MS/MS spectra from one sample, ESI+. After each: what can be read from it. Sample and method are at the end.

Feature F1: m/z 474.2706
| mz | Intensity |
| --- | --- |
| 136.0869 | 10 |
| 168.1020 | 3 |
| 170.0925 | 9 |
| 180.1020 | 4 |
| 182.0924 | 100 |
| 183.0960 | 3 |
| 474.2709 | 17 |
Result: Unassigned. Observed at 3.1 min.

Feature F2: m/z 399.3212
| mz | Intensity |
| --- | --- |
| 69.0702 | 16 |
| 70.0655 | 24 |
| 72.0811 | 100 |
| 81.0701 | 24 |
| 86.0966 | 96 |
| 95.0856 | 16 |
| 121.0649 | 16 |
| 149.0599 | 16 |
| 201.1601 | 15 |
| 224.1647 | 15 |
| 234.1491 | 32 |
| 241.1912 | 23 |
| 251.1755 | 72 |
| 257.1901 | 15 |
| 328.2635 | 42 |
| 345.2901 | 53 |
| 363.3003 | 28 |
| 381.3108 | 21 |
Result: Ion C22H43N2O4+, likely [M+H]+ of C22H42N2O4; structure open. This scan alone may not settle the call. Observed at 3.2 min.
Peak assignments: 69.0702: C5H9+; 70.0655: C4H8N+; 72.0811: C4H10N+; 81.0701: C6H9+; 86.0966: C5H12N+; 95.0856: C7H11+; 121.0649: C8H9O+; 149.0599: C9H9O2+; 201.1601: C10H21N2O2+; 224.1647: C13H22NO2+; 241.1912: C13H25N2O2+; 328.2635: C22H34NO+; 345.2901: C22H37N2O+; 363.3003: C22H39N2O2+; 381.3108: C22H41N2O3+

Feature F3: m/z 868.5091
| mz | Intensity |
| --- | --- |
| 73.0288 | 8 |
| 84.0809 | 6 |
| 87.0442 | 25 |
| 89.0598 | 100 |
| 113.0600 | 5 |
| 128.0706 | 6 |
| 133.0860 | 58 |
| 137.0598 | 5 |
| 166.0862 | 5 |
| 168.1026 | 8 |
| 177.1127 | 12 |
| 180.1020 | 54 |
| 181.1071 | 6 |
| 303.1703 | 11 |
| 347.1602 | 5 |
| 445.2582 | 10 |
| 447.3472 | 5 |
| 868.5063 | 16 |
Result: Fragments with one fitting formula: 113.0600 C6H9O2+, 89.0598 C4H9O2+, 87.0442 C4H7O2+, 84.0809 C5H10N+, 73.0288 C3H5O2+. Often a marker: 89.0598 (polyethylene glycol unit); isomers are possible. Observed at 3.2 min.

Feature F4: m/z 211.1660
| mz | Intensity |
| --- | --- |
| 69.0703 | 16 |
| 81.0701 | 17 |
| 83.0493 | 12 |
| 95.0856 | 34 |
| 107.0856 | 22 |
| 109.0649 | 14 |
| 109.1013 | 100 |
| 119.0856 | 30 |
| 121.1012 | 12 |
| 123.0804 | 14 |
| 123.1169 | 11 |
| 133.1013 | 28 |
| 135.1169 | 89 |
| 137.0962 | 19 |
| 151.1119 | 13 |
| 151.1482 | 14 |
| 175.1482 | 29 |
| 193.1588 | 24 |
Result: Fragments with one fitting formula: 135.1169 C10H15+. Observed at 3.2 min.

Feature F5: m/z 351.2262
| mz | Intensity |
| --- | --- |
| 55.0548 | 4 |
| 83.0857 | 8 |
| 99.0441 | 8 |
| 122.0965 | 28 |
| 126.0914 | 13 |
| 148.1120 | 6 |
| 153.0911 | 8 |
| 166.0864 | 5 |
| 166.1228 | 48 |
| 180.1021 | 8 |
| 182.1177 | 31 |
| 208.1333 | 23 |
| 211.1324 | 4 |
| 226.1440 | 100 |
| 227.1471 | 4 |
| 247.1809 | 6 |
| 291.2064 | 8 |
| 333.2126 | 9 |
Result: Formula candidates: C19H31N2O4+ (93% of fragment height). If right, neutral C19H30N2O4, [M+H]+. Assuming C19H31N2O4+: assigned ions: 291.2064 C17H27N2O2+, 247.1809 C15H23N2O+, 226.1440 C12H20NO3+, 211.1324 C12H19O3+, 208.1333 C12H18NO2+, 182.1177 C10H16NO2+, 180.1021 C10H14NO2+, 166.1228 C10H16NO+, 166.0864 C9H12NO2+, 153.0911 C9H13O2+, 148.1120 C10H14N+, 126.0914 C7H12NO+, 122.0965 C8H12N+, 99.0441 C5H7O2+, 83.0857 C6H11+, 55.0548 C4H7+. Observed at 3.2 min.

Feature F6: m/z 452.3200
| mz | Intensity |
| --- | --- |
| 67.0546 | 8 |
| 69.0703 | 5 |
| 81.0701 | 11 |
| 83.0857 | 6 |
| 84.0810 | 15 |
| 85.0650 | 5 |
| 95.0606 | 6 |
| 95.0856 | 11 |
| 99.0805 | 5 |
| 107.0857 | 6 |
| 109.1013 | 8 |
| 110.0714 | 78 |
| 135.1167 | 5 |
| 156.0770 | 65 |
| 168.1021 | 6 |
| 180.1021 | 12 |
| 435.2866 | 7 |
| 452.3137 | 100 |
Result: Fragments with one fitting formula: 135.1167 C10H15+, 109.1013 C8H13+, 107.0857 C8H11+, 95.0856 C7H11+, 95.0606 C5H7N2+, 84.0810 C5H10N+, 83.0857 C6H11+, 81.0701 C6H9+, 69.0703 C5H9+, 67.0546 C5H7+. Often a marker: 84.0810 (lysine or pipecolate immonium); isomers are possible. Observed at 3.3 min.

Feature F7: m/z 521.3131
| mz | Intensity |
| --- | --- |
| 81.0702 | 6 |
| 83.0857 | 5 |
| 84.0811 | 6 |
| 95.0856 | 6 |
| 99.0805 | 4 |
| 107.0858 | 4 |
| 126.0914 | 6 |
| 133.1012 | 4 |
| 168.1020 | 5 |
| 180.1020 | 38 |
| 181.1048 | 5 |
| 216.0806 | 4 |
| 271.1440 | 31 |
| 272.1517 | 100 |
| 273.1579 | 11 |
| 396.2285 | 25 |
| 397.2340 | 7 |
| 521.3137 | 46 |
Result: Fragments with one fitting formula: 95.0856 C7H11+, 84.0811 C5H10N+, 81.0702 C6H9+. Observed at 3.3 min.

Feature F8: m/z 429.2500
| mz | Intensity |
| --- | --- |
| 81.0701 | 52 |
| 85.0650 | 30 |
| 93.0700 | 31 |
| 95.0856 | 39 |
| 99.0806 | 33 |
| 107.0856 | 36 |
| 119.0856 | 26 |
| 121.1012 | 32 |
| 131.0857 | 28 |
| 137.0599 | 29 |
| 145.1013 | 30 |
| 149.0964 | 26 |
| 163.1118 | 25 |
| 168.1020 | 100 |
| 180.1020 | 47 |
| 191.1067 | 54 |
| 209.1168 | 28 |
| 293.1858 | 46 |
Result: Fragments with one fitting formula: 145.1013 C11H13+, 131.0857 C10H11+, 119.0856 C9H11+, 107.0856 C8H11+, 95.0856 C7H11+, 93.0700 C7H9+, 81.0701 C6H9+. Formula candidates: C23H33N4O4+ (100% of fragment height). Observed at 3.3 min.

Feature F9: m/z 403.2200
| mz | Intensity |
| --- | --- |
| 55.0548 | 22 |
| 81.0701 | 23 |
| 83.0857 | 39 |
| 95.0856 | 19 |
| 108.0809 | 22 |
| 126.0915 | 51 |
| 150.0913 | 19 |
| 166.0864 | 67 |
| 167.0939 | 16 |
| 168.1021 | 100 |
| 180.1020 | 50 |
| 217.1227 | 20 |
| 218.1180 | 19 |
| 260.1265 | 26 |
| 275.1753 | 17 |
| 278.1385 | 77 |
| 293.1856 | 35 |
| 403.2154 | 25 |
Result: Fragments with one fitting formula: 108.0809 C7H10N+, 95.0856 C7H11+, 83.0857 C6H11+, 81.0701 C6H9+, 55.0548 C4H7+. Observed at 3.4 min.

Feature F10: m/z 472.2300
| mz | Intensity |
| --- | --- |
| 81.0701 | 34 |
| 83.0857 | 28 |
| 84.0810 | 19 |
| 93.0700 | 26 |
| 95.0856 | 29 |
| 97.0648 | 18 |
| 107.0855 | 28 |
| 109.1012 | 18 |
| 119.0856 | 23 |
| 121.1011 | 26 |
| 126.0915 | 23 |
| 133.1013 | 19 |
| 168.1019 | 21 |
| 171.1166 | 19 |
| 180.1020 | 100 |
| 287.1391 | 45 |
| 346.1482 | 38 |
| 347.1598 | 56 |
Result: Fragments with one fitting formula: 171.1166 C13H15+, 119.0856 C9H11+, 109.1012 C8H13+, 107.0855 C8H11+, 95.0856 C7H11+, 93.0700 C7H9+, 84.0810 C5H10N+, 83.0857 C6H11+, 81.0701 C6H9+. Often a marker: 84.0810 (lysine or pipecolate immonium); isomers are possible. Observed at 3.5 min.

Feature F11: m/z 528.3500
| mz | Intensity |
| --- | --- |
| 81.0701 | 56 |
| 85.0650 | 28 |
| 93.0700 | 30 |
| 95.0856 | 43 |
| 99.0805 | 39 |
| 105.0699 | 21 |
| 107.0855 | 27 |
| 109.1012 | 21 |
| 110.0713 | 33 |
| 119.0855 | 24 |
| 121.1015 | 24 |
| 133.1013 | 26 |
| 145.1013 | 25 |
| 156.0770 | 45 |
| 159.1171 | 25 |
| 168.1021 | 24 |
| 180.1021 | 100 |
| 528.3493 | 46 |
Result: Fragments with one fitting formula: 159.1171 C12H15+, 145.1013 C11H13+, 119.0855 C9H11+, 109.1012 C8H13+, 107.0855 C8H11+, 105.0699 C8H9+, 95.0856 C7H11+, 93.0700 C7H9+, 81.0701 C6H9+. Observed at 3.6 min.

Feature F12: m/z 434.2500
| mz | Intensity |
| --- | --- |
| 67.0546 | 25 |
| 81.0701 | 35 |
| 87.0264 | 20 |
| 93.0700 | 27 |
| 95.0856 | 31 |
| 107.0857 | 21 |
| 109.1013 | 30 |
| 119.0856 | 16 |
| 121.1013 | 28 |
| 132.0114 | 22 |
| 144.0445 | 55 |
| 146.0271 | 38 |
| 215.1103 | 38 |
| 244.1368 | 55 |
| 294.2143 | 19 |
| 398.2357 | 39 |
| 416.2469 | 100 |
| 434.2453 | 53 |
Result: Fragments with one fitting formula: 119.0856 C9H11+, 109.1013 C8H13+, 107.0857 C8H11+, 95.0856 C7H11+, 93.0700 C7H9+, 81.0701 C6H9+, 67.0546 C5H7+. Observed at 3.7 min.

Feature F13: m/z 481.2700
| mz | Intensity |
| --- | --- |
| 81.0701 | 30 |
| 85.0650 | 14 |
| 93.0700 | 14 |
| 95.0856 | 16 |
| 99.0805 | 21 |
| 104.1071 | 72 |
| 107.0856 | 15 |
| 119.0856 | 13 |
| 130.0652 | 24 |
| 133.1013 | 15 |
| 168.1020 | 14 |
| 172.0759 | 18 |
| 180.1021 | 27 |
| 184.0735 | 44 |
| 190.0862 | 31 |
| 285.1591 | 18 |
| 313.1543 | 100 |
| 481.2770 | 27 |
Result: Fragments with one fitting formula: 130.0652 C9H8N+, 119.0856 C9H11+, 107.0856 C8H11+, 104.1071 C5H14NO+, 95.0856 C7H11+, 93.0700 C7H9+, 81.0701 C6H9+. Often a marker: 130.0652 (indole methylene), 104.1071 (choline); isomers are possible. Formula candidates: C28H37N2O5+ (100% of fragment height). Observed at 3.7 min.

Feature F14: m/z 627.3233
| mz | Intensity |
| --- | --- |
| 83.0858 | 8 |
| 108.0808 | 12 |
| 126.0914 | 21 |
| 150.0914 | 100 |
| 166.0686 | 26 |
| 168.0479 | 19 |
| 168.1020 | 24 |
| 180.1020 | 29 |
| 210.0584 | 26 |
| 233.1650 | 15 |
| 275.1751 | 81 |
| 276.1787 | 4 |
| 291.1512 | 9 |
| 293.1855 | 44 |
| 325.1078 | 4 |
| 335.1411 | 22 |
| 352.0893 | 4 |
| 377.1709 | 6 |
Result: Ion C33H47N4O6S+, likely [M+H]+ of C33H46N4O6S; structure open. Observed at 4.0 min.
Peak assignments: 83.0858: C6H11+; 108.0808: C7H10N+; 126.0914: C7H12NO+; 150.0914: C9H12NO+; 166.0686: C9H12NS+; 168.0479: C8H10NOS+; 168.1020: C9H14NO2+; 180.1020: C10H14NO2+; 210.0584: C10H12NO2S+; 233.1650: C14H21N2O+; 275.1751: C16H23N2O2+; 293.1855: C16H25N2O3+

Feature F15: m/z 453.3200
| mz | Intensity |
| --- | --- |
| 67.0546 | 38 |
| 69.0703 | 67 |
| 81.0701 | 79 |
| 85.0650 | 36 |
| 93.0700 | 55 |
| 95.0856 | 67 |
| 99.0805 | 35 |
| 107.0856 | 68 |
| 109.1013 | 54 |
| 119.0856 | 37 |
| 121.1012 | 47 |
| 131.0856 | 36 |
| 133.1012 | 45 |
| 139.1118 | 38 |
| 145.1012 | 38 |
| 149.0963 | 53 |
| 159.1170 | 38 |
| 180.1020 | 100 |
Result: Fragments with one fitting formula: 159.1170 C12H15+, 145.1012 C11H13+, 131.0856 C10H11+, 119.0856 C9H11+, 109.1013 C8H13+, 107.0856 C8H11+, 95.0856 C7H11+, 93.0700 C7H9+, 81.0701 C6H9+, 69.0703 C5H9+, 67.0546 C5H7+. Observed at 4.1 min.

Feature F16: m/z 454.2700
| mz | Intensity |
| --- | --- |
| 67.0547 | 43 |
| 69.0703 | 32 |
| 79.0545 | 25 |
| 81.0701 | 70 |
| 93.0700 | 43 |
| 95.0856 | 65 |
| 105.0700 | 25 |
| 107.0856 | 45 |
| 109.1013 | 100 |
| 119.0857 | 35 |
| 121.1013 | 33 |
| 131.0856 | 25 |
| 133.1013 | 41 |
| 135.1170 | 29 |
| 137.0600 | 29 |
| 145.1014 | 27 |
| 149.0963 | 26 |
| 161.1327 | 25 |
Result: Fragments with one fitting formula: 161.1327 C12H17+, 145.1014 C11H13+, 135.1170 C10H15+, 131.0856 C10H11+, 119.0857 C9H11+, 109.1013 C8H13+, 107.0856 C8H11+, 105.0700 C8H9+, 95.0856 C7H11+, 93.0700 C7H9+, 81.0701 C6H9+, 79.0545 C6H7+, 69.0703 C5H9+, 67.0547 C5H7+. Formula candidates: C26H36N3O4+ (100% of fragment height). Observed at 4.2 min.

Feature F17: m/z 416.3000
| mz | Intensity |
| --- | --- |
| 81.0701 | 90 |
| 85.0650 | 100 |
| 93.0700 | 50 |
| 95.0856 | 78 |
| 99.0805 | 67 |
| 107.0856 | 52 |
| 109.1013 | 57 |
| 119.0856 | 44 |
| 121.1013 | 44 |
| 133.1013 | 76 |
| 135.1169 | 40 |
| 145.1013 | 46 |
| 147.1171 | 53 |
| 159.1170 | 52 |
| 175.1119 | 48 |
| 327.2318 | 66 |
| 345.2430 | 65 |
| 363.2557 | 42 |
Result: Fragments with one fitting formula: 159.1170 C12H15+, 147.1171 C11H15+, 145.1013 C11H13+, 135.1169 C10H15+, 119.0856 C9H11+, 109.1013 C8H13+, 107.0856 C8H11+, 95.0856 C7H11+, 93.0700 C7H9+, 81.0701 C6H9+. Formula candidates: C22H42NO6+ (96% of fragment height). Observed at 4.4 min.

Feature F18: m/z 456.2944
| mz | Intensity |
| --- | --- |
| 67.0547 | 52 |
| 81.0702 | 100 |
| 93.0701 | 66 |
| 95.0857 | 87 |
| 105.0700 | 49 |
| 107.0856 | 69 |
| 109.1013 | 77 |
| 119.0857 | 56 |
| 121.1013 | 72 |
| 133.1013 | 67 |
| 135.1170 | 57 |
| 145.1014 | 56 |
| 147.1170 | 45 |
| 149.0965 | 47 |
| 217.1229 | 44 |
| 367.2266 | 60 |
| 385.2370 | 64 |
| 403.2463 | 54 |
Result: Ion C24H42NO7+, likely [M+NH4]+ of C24H38O7; structure open. Observed at 4.4 min.
Peak assignments: 67.0547: C5H7+; 81.0702: C6H9+; 93.0701: C7H9+; 95.0857: C7H11+; 105.0700: C8H9+; 107.0856: C8H11+; 109.1013: C8H13+; 119.0857: C9H11+; 135.1170: C10H15+; 145.1014: C11H13+; 147.1170: C11H15+; 149.0965: C10H13O+; 217.1229: C14H17O2+; 367.2266: C24H31O3+; 385.2370: C24H33O4+; 403.2463: C24H35O5+

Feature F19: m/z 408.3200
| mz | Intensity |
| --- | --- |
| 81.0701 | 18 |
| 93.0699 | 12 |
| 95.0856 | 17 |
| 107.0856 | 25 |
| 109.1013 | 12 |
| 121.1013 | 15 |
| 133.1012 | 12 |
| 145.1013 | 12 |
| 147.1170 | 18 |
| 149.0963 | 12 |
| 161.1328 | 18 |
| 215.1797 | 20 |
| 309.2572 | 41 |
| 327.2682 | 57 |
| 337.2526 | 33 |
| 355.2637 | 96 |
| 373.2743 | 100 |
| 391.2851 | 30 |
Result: Fragments with one fitting formula: 161.1328 C12H17+, 147.1170 C11H15+, 145.1013 C11H13+, 109.1013 C8H13+, 107.0856 C8H11+, 95.0856 C7H11+, 93.0699 C7H9+, 81.0701 C6H9+. Observed at 4.5 min.

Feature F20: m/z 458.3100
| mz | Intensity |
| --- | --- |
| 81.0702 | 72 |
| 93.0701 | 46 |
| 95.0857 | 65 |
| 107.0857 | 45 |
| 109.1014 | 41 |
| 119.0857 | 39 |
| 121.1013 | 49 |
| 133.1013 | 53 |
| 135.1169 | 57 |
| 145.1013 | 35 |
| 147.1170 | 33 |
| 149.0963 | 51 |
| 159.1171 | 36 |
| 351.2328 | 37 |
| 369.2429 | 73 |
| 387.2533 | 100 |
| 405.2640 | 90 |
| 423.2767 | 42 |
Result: Tentative composition C24H44NO7+. Another ion of the same compound would help confirm this. Observed at 4.6 min.
Peak assignments: 81.0702: C6H9+; 93.0701: C7H9+; 95.0857: C7H11+; 107.0857: C8H11+; 109.1014: C8H13+; 119.0857: C9H11+; 135.1169: C10H15+; 145.1013: C11H13+; 147.1170: C11H15+; 149.0963: C10H13O+; 159.1171: C12H15+; 369.2429: C24H33O3+; 387.2533: C24H35O4+; 405.2640: C24H37O5+; 423.2767: C24H39O6+

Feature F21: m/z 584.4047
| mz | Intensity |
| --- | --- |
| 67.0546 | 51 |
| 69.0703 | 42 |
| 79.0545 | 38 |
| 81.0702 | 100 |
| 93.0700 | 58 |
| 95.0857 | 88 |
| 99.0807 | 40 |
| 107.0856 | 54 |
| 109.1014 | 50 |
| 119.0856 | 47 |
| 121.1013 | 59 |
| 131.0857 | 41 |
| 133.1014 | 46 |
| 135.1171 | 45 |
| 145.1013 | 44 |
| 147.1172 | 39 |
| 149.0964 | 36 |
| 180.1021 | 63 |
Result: Fragments with one fitting formula: 147.1172 C11H15+, 145.1013 C11H13+, 135.1171 C10H15+, 131.0857 C10H11+, 119.0856 C9H11+, 109.1014 C8H13+, 107.0856 C8H11+, 95.0857 C7H11+, 93.0700 C7H9+, 81.0702 C6H9+, 79.0545 C6H7+, 69.0703 C5H9+, 67.0546 C5H7+. Formula candidates: C32H59NO6P+ (100% of fragment height). Observed at 4.8 min.

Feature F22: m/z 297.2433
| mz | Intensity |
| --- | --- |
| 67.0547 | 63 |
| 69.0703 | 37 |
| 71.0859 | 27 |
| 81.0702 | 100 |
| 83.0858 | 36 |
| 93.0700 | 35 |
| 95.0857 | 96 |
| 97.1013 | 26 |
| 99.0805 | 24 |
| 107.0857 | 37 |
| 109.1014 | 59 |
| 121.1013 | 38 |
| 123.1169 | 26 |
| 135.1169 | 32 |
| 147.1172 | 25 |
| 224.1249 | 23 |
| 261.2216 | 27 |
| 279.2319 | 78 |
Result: Tentatively the lipid FA 18:1;O2 (C18H34O4, [M+H-H2O]+). Observed at 4.8 min.
Peak assignments: 67.0547: C5H7+; 69.0703: C5H9+; 71.0859: C5H11+; 81.0702: C6H9+; 83.0858: C6H11+; 93.0700: C7H9+; 95.0857: C7H11+; 97.1013: C7H13+; 99.0805: C6H11O+; 107.0857: C8H11+; 109.1014: C8H13+; 123.1169: C9H15+; 135.1169: C10H15+; 147.1172: C11H15+; 261.2216: C18H29O+; 279.2319: C18H31O2+

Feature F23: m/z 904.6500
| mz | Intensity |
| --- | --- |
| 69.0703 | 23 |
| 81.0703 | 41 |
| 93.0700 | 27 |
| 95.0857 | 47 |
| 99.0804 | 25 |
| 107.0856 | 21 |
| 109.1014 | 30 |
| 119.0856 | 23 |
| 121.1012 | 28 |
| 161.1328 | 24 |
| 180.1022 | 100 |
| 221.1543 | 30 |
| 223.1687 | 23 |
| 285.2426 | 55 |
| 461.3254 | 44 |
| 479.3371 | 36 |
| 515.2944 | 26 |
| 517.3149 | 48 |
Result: Fragments with one fitting formula: 161.1328 C12H17+, 119.0856 C9H11+, 109.1014 C8H13+, 107.0856 C8H11+, 95.0857 C7H11+, 93.0700 C7H9+, 81.0703 C6H9+, 69.0703 C5H9+. Observed at 4.8 min.

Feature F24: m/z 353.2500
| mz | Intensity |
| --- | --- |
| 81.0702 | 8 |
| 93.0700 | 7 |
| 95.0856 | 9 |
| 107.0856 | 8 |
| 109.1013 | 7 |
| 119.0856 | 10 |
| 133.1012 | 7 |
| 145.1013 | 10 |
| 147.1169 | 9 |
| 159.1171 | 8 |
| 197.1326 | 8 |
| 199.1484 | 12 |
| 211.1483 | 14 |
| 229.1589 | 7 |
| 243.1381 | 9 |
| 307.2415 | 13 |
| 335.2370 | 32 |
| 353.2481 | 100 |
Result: Ion C24H33O2+, likely [M+H-2H2O]+ of C24H36O4; structure open. Observed at 4.8 min.
Peak assignments: 81.0702: C6H9+; 93.0700: C7H9+; 95.0856: C7H11+; 107.0856: C8H11+; 109.1013: C8H13+; 119.0856: C9H11+; 145.1013: C11H13+; 147.1169: C11H15+; 159.1171: C12H15+; 197.1326: C15H17+; 199.1484: C15H19+; 211.1483: C16H19+; 229.1589: C16H21O+; 243.1381: C16H19O2+; 307.2415: C23H31+; 335.2370: C24H31O+; 353.2481: C24H33O2+ (precursor)
Candidates, with the chance of each: 0.46 3,12-Diketocholanic acid, CC(CCC(=O)O)C1CCC2C3CCC4CC(=O)CCC4(C)C3CC(=O)C12C as [M+H-2H2O]+; 0.06 3-Oxo-5beta-chola-8(14),11-dien-24-oic Acid, CC(CCC(=O)O)C1CCC2=C3CCC4CC(=O)CCC4(C)C3C=CC21C as [M+H-H2O]+; 0.03 7,12-Dioxo-5beta-cholan-24-oic acid, CC(CCC(=O)O)C1CCC2C3C(=O)CC4CCCCC4(C)C3CC(=O)C12C as [M+H-2H2O]+; 0.45 not listed

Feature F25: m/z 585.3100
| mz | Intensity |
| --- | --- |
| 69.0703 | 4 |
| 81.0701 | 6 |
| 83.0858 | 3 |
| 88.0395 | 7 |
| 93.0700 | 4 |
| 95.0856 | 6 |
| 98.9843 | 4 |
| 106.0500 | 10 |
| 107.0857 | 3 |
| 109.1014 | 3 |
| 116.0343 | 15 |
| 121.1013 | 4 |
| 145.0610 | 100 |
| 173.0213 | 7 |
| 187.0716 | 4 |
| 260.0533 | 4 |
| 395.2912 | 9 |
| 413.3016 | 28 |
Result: Fragments with one fitting formula: 116.0343 C4H6NO3+, 106.0500 C3H8NO3+, 95.0856 C7H11+, 88.0395 C3H6NO2+, 81.0701 C6H9+. Observed at 4.9 min.

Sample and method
MS platform: Q Exactive
Study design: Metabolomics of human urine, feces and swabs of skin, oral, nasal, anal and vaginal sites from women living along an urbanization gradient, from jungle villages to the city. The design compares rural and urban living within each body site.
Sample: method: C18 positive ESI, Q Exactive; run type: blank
Dataset: Amerindians UrbanizationGradient
MassIVE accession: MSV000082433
